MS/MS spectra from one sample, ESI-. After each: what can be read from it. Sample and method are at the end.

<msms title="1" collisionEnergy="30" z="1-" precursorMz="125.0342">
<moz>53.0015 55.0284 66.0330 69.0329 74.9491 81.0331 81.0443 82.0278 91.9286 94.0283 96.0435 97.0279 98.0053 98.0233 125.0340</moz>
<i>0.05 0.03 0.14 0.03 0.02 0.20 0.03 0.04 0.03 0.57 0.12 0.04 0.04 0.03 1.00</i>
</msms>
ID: Ion C5H5N2O2-, likely [M-H]- of C5H6N2O2; structure open. RT = 7.7 min

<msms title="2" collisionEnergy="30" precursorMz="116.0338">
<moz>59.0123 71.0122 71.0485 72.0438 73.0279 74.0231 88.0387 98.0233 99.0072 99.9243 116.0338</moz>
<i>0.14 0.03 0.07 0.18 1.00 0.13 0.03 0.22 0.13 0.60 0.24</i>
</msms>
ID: Losses from the precursor: HNCO to 73.0279. Low-mass fragments fit 74.0231 C2H4NO2-, 73.0279 C3H5O2-, 72.0438 C3H6NO-, 59.0123 C2H3O2-. The spectrum may be mixed. RT = 7.7 min

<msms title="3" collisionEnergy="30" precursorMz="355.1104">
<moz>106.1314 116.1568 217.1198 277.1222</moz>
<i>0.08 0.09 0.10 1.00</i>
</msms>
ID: Best ion formula, uncertain: C13H24ClN2O5S-. Likely class: Carboxylic acids and derivatives. This ion alone may not settle the call. The spectrum may be mixed. RT = 7.9 min.
Annotated peaks: 217.1198 C9H17N2O4- | 277.1222 C11H21N2O4S- (C2H3ClO lost)

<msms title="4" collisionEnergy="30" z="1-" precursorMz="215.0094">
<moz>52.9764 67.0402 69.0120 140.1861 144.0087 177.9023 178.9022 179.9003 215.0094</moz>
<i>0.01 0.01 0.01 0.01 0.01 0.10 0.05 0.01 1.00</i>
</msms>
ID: Likely inorganic or metal-containing ion. A better scan would help confirm this. RT = 7.9 min

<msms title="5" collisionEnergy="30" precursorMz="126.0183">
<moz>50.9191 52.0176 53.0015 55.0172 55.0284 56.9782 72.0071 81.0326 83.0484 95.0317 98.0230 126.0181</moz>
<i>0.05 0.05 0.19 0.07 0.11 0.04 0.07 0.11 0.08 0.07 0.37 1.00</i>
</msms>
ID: Ion C5H4NO3-, likely [M-H]- of C5H5NO3; structure open. RT = 7.6 min.
Annotated peaks: 52.0176 C3H2N- (C2H2O3 lost) | 53.0015 C3HO- (C2H3NO2 lost) | 55.0172 C3H3O- (C2HNO2 lost) | 72.0071 C2H2NO2- (C3H2O lost) | 98.0230 C4H4NO2- (CO lost) | 126.0181 C5H4NO3- (precursor)

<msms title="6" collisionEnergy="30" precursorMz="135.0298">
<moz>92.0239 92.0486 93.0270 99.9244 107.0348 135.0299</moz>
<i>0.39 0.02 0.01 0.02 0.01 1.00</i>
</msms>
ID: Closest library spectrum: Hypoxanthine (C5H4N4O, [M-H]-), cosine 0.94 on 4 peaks; too weak to name it. Tentative formulas, best first: C5H3N4O- 0.52. Losses from the precursor: HNCO to 92.0239. RT = 7.9 min

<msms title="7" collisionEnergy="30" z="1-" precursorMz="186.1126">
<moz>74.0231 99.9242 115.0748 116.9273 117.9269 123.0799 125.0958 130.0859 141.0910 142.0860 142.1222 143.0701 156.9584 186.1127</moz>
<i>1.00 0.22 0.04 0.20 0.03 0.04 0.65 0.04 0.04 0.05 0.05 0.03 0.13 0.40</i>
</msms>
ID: [M-H]- of C9H17NO3; best candidate, uncertain: N-Heptanoylglycine, CCCCCCC(=O)NCC(=O)O. Likely class: Carboxylic acids and derivatives. RT = 7.7 min.
Annotated peaks: 74.0231 C2H4NO2- | 115.0748 C6H11O2- (C3H5NO lost) | 125.0958 C8H13O- (CH3NO2 lost) | 130.0859 C6H12NO2- (C3H4O lost) | 141.0910 C8H13O2- (CH3NO lost) | 142.0860 C7H12NO2- (C2H4O lost) | 142.1222 C8H16NO- (CO2 lost) | 186.1127 C9H16NO3- (precursor)
Chance of each structure for C9H17NO3 [M-H]-: N-Heptanoylglycine, CCCCCCC(=O)NCC(=O)O: 0.55 | 2-Butenyl-4-methyl-threonine, CC=CCC(C)C(O)C(N)C(=O)O: 0.07 | 4-methylhexanoylglycine, CCC(C)CCC(=O)NCC(=O)O: 0.06 | 2-[[(2S,3S)-2,3-dimethylpentanoyl]amino]acetic acid, CCC(C)C(C)C(=O)NCC(=O)O: 0.04 | 2-[[(2S)-2,4-dimethylpentanoyl]amino]acetic acid, CC(C)CC(C)C(=O)NCC(=O)O: 0.03 | not listed: 0.25

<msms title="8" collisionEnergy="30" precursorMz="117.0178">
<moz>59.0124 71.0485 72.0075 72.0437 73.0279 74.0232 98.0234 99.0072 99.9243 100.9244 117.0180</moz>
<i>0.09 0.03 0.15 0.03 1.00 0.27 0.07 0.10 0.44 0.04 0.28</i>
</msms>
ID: Losses from the precursor: CO2 to 73.0279. Low-mass fragments fit 73.0279 C3H5O2-, 72.0075 C2H2NO2-, 59.0124 C2H3O2-. The spectrum may be mixed. RT = 7.7 min

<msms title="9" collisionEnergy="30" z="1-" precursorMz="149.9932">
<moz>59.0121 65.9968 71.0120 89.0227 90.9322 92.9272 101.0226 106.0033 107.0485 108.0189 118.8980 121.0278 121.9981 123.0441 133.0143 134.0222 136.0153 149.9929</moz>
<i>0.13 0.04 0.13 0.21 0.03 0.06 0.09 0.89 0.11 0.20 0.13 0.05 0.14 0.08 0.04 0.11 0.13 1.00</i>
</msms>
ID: Best ion formula, uncertain: C5N3O3-. A better scan would help confirm this. RT = 7.7 min

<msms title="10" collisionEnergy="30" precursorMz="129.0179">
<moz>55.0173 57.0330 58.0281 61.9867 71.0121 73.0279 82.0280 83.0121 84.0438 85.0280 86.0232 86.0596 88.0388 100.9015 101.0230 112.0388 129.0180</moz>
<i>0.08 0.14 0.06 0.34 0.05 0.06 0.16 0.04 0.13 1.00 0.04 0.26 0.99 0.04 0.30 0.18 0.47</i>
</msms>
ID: Best ion formula, uncertain: C5H5O4-. May be an in-source fragment. The spectrum may be mixed. RT = 7.7 min

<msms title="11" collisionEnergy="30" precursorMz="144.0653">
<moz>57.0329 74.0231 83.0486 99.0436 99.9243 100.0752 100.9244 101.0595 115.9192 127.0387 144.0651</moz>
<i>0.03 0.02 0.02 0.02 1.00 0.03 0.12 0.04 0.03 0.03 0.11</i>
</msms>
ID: The ion is C6H10NO3-. Some main peaks are unassigned, so the spectrum may be mixed. The spectrum may be mixed. RT = 7.9 min

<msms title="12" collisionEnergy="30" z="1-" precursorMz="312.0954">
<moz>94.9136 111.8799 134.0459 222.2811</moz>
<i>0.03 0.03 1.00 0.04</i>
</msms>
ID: Best ion formula, uncertain: C11H14N5O6-. RT = 7.7 min

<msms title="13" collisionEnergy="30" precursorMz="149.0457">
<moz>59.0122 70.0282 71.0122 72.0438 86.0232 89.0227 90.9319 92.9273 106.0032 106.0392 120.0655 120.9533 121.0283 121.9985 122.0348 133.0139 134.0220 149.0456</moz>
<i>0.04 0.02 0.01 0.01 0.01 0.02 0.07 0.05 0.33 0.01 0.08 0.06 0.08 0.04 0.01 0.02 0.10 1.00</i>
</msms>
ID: Best ion formula, uncertain: C6H5N4O-. RT = 7.8 min.
Annotated peaks: 106.0032 C4N3O- (C2H5N lost) | 122.0348 C5H4N3O- (HCN lost) | 149.0456 C6H5N4O- (precursor)

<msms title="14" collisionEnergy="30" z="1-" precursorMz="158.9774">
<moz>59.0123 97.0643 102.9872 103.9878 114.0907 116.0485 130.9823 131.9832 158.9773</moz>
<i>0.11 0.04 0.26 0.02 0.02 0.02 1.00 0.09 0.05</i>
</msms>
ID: Likely magnesium adduct ion: MgC3H3O6-. RT = 7.6 min

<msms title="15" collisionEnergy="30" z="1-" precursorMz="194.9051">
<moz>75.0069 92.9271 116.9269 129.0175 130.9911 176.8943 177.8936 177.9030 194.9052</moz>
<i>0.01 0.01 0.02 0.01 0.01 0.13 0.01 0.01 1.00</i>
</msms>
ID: Likely inorganic or metal-containing ion. RT = 7.6 min

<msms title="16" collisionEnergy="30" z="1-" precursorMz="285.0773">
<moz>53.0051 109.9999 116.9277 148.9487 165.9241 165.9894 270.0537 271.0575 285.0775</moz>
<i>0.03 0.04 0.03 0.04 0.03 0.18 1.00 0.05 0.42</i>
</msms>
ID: Likely iron adduct ion: FeC13H20NONa-. RT = 7.8 min

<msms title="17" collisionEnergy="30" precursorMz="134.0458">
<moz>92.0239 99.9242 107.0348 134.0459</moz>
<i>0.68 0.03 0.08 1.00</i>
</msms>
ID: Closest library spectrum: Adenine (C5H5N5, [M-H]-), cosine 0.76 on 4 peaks; too weak to name it. Losses from the precursor: HCN to 107.0348. RT = 7.6 min

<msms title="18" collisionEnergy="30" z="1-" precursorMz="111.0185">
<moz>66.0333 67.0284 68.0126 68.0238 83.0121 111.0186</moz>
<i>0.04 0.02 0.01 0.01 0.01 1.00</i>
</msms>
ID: Ion C4H3N2O2-, likely [M-H]- of C4H4N2O2; structure open. RT = 7.8 min

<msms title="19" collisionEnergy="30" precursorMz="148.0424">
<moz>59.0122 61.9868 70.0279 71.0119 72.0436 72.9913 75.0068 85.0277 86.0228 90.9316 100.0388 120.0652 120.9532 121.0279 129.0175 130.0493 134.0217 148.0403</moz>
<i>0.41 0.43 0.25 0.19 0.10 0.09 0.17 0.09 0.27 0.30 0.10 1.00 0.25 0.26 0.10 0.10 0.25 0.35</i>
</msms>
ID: Low-mass fragments fit 86.0228 C3H4NO2-, 72.0436 C3H6NO-, 71.0119 C3H3O2-, 70.0279 C3H4NO-, 59.0122 C2H3O2-. RT = 7.7 min

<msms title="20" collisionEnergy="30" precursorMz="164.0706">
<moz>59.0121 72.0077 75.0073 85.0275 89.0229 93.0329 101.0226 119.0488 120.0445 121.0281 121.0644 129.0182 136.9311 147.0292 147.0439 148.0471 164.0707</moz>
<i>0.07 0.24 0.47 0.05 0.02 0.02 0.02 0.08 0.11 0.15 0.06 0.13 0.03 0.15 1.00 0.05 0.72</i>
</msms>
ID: [M-H]- of C9H11NO2; best candidate, uncertain: Phenylalanine, NC(Cc1ccccc1)C(=O)O. Likely class: Carboxylic acids and derivatives. RT = 7.6 min.
Annotated peaks: 59.0121 C2H3O2- | 72.0077 C2H2NO2- (C7H8 lost) | 85.0275 C4H5O2- (C5H5N lost) | 119.0488 C8H7O- (CH3NO lost) | 120.0445 C7H6NO- (C2H4O lost) | 121.0281 C7H5O2- (C2H5N lost) | 121.0644 C8H9O- (HNCO lost) | 147.0439 C9H7O2- (NH3 lost) | 164.0707 C9H10NO2- (precursor)
Chance of each structure for C9H11NO2 [M-H]-: Phenylalanine, NC(Cc1ccccc1)C(=O)O: 0.53 | not listed: 0.47

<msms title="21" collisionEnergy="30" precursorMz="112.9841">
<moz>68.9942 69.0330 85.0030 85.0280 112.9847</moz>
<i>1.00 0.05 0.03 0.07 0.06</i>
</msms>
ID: Likely Trifluoroacetic acid, O=C(O)C(F)(F)F (C2HF3O2, [M-H]-). Likely class: Carboxylic acids and derivatives. RT = 7.6 min.
Annotated peaks: 68.9942 CF3- (CO2 lost) | 112.9847 C2F3O2- (precursor)
Chance of each structure for C2HF3O2 [M-H]-: Trifluoroacetic acid, O=C(O)C(F)(F)F: 0.82 | not listed: 0.18

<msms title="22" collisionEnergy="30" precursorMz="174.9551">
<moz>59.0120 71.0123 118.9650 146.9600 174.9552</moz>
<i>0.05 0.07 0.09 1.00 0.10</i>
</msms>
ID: Likely inorganic or metal-containing ion. RT = 7.6 min

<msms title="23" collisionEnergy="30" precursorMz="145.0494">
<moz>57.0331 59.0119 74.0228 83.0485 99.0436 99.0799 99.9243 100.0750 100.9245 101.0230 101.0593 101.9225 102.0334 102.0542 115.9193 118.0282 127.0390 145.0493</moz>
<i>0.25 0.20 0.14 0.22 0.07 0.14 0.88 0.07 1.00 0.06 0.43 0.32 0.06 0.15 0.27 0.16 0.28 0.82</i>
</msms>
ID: Losses from the precursor: CO2 to 101.0593. Low-mass fragments fit 59.0119 C2H3O2-, 57.0331 C3H5O-. The spectrum may be mixed. RT = 7.7 min

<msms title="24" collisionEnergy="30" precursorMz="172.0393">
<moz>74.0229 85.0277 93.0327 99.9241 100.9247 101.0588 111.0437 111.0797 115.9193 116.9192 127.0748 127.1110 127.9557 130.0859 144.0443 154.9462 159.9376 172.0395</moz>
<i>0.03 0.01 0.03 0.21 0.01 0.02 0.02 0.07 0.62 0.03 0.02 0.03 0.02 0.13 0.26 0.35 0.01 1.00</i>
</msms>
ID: Best ion formula, uncertain: C10H6NO2-. The spectrum may be mixed. RT = 7.6 min

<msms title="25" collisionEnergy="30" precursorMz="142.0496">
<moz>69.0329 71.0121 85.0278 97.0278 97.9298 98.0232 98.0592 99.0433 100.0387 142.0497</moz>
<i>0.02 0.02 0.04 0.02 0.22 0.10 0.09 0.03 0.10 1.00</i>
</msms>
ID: Ion C6H8NO3-, likely [M-H]- of C6H9NO3; structure open. RT = 7.9 min.
Annotated peaks: 69.0329 C4H5O- (C2H3NO2 lost) | 71.0121 C3H3O2- (C3H5NO lost) | 85.0278 C4H5O2- (C2H3NO lost) | 97.0278 C5H5O2- (CH3NO lost) | 98.0232 C4H4NO2- (C2H4O lost) | 98.0592 C5H8NO- (CO2 lost) | 99.0433 C5H7O2- (HNCO lost) | 100.0387 C4H6NO2- (C2H2O lost) | 142.0497 C6H8NO3- (precursor)

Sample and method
Species: Mus musculus
Instrument: Thermo Q Exactive Orbitrap
Study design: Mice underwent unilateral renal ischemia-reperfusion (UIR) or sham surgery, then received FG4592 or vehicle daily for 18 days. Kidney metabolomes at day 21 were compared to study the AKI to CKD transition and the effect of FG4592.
Time: day 21 after surgery
Material: kidney
Method: negative mode
Strain: C57BL/6
Treatment: unilateral ischemia-reperfusion (UIR)
Title: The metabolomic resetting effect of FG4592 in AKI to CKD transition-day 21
